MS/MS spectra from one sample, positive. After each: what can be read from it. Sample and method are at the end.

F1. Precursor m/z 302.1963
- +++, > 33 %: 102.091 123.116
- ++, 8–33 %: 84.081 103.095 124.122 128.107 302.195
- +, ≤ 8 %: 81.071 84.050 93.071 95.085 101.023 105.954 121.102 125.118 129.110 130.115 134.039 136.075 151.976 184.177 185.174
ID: Peaks explained: 123.116 C9H15+, 102.091 C5H12NO+. Tentatively CC1(C)CC(OC(=O)CCC(=O)O)CC(C)(C)N1CCO (C15H27NO5, [M+H]+). RT = 1.0 min.
Candidates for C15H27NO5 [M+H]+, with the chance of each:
0.62 CC1(C)CC(OC(=O)CCC(=O)O)CC(C)(C)N1CCO
0.05 CC1(C)CC(O)CC(C)(C)N1CCOC(=O)CCC(=O)O
0.04 CCON1C(C)(C)CC(OC(=O)CCC(=O)O)CC1(C)C
0.03 CC(O)N1C(C)(C)CC(OC(=O)CCC(=O)O)CC1(C)C
0.26 something else

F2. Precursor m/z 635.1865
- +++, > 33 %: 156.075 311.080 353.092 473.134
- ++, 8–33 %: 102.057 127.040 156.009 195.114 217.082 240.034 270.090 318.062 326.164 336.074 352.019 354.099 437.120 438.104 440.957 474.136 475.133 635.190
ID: [M+H]+ of C24H34N4O14S; a weak lead is COc1cc(NS(=O)(=O)c2ccc(NC3OC(CO)C(OC4OC(CO)C(O)C(O)C4O)C(O)C3O)cc2)nc(OC)n1 or something close to it. A better scan would help confirm this. RT = 3.4 min.
Candidates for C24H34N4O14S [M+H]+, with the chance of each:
0.68 COc1cc(NS(=O)(=O)c2ccc(NC3OC(CO)C(OC4OC(CO)C(O)C(O)C4O)C(O)C3O)cc2)nc(OC)n1
0.32 something else

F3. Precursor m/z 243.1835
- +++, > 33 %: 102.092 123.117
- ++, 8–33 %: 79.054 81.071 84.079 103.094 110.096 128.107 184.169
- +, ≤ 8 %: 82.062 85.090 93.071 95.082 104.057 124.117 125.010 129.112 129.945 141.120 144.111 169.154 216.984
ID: Low-mass fragments fit 123.117 C9H15+, 93.071 C7H9+, 81.071 C6H9+. RT = 2.2 min

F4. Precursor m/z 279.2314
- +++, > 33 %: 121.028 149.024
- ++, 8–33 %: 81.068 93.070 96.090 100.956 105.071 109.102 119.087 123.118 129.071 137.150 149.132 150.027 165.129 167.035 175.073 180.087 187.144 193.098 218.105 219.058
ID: Ion formula C18H31O2+; adduct and structure open. A better scan would help confirm this. Some main peaks are unassigned, so the spectrum may be mixed. RT = 7.9 min

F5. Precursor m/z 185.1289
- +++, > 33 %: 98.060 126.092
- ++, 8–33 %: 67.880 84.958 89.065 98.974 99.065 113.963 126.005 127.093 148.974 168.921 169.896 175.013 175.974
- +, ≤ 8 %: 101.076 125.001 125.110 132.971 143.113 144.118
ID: Fragments: 126.092 C7H12NO+, 98.060 C5H8NO+. Tentatively N-[3-(2-oxopyrrolidin-1-yl)propyl]acetamide, CC(=O)NCCCN1CCCC1=O (C9H16N2O2, [M+H]+). RT = 1.0 min.
Candidates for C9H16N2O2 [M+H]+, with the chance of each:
0.57 N-[3-(2-oxopyrrolidin-1-yl)propyl]acetamide, CC(=O)NCCCN1CCCC1=O
0.43 something else

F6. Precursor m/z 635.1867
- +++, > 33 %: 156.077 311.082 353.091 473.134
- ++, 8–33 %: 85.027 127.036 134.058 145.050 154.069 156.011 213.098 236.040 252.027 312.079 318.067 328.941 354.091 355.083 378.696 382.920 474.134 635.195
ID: [M+H]+ of C24H34N4O14S; a weak lead is COc1cc(NS(=O)(=O)c2ccc(NC3OC(CO)C(OC4OC(CO)C(O)C(O)C4O)C(O)C3O)cc2)nc(OC)n1 or something close to it. A better scan would help confirm this. RT = 3.4 min.
Candidates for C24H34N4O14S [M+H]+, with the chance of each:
0.64 COc1cc(NS(=O)(=O)c2ccc(NC3OC(CO)C(OC4OC(CO)C(O)C(O)C4O)C(O)C3O)cc2)nc(OC)n1
0.36 something else

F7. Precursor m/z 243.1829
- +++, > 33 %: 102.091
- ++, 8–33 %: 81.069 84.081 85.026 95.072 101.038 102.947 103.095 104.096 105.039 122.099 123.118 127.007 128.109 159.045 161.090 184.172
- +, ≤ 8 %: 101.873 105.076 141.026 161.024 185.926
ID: Tentative formulas, best first: C11H23N4O2+ (score 0.12, explains 59%). Low-mass fragments fit 128.109 C7H14NO+, 123.118 C9H15+, 84.081 C5H10N+. RT = 2.0 min

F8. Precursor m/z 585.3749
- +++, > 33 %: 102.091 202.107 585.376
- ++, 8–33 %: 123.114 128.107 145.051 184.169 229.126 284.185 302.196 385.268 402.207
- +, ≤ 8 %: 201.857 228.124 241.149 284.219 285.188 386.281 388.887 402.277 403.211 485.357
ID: Tentative composition C30H53N2O9+. RT = 2.8 min.
Candidates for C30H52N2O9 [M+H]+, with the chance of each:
0.10 CC1(C)CC(OC(=O)CCC(=O)OC2CC(C)(C)N(CCOC(=O)CCC(=O)O)C(C)(C)C2)CC(C)(C)N1CCO (in silico)
0.90 something else

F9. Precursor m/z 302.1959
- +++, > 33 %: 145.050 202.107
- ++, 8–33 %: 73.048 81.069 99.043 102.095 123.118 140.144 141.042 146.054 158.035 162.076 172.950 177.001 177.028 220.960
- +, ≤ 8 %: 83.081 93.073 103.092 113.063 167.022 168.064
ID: Peaks explained: 202.107 C9H16NO4+, 162.076 C6H12NO4+, 145.050 C6H9O4+, 123.118 C9H15+, 99.043 C5H7O2+, 81.069 C6H9+. Tentative composition C15H28NO5+. RT = 0.7 min.
Candidates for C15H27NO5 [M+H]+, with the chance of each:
0.08 CC1(C)CC(O)CC(C)(C)N1CCOC(=O)CCC(=O)O
0.06 CC1(C)CC(O)CC(C)(C)N1CCOC(=O)CCOC=O
0.86 something else

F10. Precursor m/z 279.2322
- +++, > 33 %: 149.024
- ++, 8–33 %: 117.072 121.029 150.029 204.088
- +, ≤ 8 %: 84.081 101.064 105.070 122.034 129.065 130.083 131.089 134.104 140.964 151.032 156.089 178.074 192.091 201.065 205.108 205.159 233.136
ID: Tentative composition C18H31O2+. A better scan would help confirm this. Some main peaks are unassigned, so the spectrum may be mixed. RT = 7.4 min

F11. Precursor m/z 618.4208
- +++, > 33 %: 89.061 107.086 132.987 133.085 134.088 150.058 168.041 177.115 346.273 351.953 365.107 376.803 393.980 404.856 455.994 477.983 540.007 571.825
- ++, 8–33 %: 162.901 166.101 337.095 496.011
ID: Tentative composition C32H60NO10+. This spectrum alone may not be enough to confirm it. Some main peaks are unassigned, so the spectrum may be mixed. RT = 7.8 min

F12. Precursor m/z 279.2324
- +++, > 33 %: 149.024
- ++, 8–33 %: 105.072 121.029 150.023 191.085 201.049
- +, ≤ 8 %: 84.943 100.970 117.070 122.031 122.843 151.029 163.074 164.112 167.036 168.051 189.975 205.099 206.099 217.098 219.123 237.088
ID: Tentative composition C18H31O2+. A better scan would help confirm this. Some main peaks are unassigned, so the spectrum may be mixed. RT = 7.3 min

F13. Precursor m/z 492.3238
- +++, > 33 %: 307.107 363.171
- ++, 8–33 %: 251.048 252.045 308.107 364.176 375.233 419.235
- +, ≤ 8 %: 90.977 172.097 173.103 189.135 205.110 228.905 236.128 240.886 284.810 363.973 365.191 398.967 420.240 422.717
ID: Tentatively bis(2,4-ditert-butylphenyl) hydrogen phosphate, CC(C)(C)c1ccc(OP(=O)(O)Oc2ccc(C(C)(C)C)cc2C(C)(C)C)c(C(C)(C)C)c1 (C28H43O4P, [M+NH4]+). Class: Organic phosphoric acids and derivatives. A better scan would help confirm this. RT = 8.5 min.
Candidates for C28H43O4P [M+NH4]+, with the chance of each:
0.58 bis(2,4-ditert-butylphenyl) hydrogen phosphate, CC(C)(C)c1ccc(OP(=O)(O)Oc2ccc(C(C)(C)C)cc2C(C)(C)C)c(C(C)(C)C)c1
0.03 bis(2,6-ditert-butylphenyl) hydrogen phosphate, CC(C)(C)c1cccc(C(C)(C)C)c1OP(=O)(O)Oc1c(C(C)(C)C)cccc1C(C)(C)C
0.03 bis(3,5-ditert-butylphenyl) hydrogen phosphate, CC(C)(C)c1cc(OP(=O)(O)Oc2cc(C(C)(C)C)cc(C(C)(C)C)c2)cc(C(C)(C)C)c1
0.36 something else

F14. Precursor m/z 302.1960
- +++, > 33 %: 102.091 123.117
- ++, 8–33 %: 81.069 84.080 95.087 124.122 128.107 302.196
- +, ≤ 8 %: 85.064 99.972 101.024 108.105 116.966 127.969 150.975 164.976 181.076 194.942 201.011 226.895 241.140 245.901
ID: Peaks explained: 123.117 C9H15+, 102.091 C5H12NO+, 84.080 C5H10N+. Tentatively CC1(C)CC(OC(=O)CCC(=O)O)CC(C)(C)N1CCO (C15H27NO5, [M+H]+). RT = 1.0 min.
Candidates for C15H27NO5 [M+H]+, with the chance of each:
0.60 CC1(C)CC(OC(=O)CCC(=O)O)CC(C)(C)N1CCO
0.05 CC1(C)CC(O)CC(C)(C)N1CCOC(=O)CCC(=O)O
0.04 CCON1C(C)(C)CC(OC(=O)CCC(=O)O)CC1(C)C
0.03 CC(O)N1C(C)(C)CC(OC(=O)CCC(=O)O)CC1(C)C
0.28 something else

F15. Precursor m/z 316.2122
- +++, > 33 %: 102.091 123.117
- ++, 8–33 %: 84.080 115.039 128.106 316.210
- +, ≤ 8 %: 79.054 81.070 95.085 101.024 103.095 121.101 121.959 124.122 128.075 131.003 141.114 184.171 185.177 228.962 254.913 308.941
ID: Fragments: 128.106 C7H14NO+, 123.117 C9H15+, 115.039 C5H7O3+, 102.091 C5H12NO+, 84.080 C5H10N+, 81.070 C6H9+. Likely formula C16H29NO5 ([M+H]+, ion C16H30NO5+). Class: Fatty Acyls. RT = 2.6 min.
Candidates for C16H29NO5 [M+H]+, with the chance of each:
0.11 COC(=O)CCC(=O)OCCN1C(C)(C)CC(O)CC1(C)C
0.03 CC1(C)CC(OC(=O)CCCC(=O)O)CC(C)(C)N1CCO (in silico)
0.03 COC(=O)CCC(=O)OC1CC(C)(C)N(CCO)C(C)(C)C1 (in silico)
0.83 something else

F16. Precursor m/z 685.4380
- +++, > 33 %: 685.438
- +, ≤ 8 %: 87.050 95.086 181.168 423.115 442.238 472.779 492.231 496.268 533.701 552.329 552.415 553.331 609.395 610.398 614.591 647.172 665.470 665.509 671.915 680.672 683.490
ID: Tentative composition C42H63NaO4P+. This ion alone may not settle the call. RT = 11.5 min

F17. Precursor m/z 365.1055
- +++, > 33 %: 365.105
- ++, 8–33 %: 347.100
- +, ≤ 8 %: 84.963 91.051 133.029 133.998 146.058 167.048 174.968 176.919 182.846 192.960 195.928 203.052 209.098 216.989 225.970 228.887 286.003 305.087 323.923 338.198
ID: Tentative composition C12H22NaO11+. A better scan would help confirm this. RT = 0.8 min

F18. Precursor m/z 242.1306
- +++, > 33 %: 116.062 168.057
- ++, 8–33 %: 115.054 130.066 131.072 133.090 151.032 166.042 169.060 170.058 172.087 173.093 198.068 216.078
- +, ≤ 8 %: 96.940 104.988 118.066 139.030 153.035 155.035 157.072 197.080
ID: Peaks explained: 172.087 C9H15ClN+, 168.057 C9H11ClN+, 115.054 C9H7+. Tentatively threo-Dihydrobupropion, CC(NC(C)(C)C)C(O)c1cccc(Cl)c1 (C13H20ClNO, [M+H]+). Class: Benzene and substituted derivatives. RT = 3.7 min.
Candidates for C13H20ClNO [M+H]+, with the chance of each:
0.66 threo-Dihydrobupropion, CC(NC(C)(C)C)C(O)c1cccc(Cl)c1
0.04 2-(tert-butylamino)-1-(4-chloro-3-methylphenyl)ethanol, Cc1cc(C(O)CNC(C)(C)C)ccc1Cl
0.30 something else

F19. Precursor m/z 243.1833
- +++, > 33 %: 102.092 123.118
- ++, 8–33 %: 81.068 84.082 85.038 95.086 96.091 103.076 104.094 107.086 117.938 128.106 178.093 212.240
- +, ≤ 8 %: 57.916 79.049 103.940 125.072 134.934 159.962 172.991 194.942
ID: Low-mass fragments fit 123.118 C9H15+, 107.086 C8H11+, 95.086 C7H11+, 84.082 C5H10N+. RT = 2.0 min

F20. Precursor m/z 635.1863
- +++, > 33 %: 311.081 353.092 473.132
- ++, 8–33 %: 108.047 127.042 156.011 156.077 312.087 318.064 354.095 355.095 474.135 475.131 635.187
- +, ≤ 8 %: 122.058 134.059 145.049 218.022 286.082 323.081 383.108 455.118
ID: Fragments: 156.077 C6H10N3O2+, 156.011 C6H6NO2S+, 108.047 C3H10NOS+. [M+H]+ of C24H34N4O14S; probably COc1cc(NS(=O)(=O)c2ccc(NC3OC(CO)C(OC4OC(CO)C(O)C(O)C4O)C(O)C3O)cc2)nc(OC)n1 or a near isomer. RT = 3.3 min.
Candidates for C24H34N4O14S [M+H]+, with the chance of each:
0.73 COc1cc(NS(=O)(=O)c2ccc(NC3OC(CO)C(OC4OC(CO)C(O)C(O)C4O)C(O)C3O)cc2)nc(OC)n1
0.27 something else

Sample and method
Source: Homo sapiens
MS platform: maXis
Material: breast milk
Method: RPLC positive mode, maXis impact HD
Study: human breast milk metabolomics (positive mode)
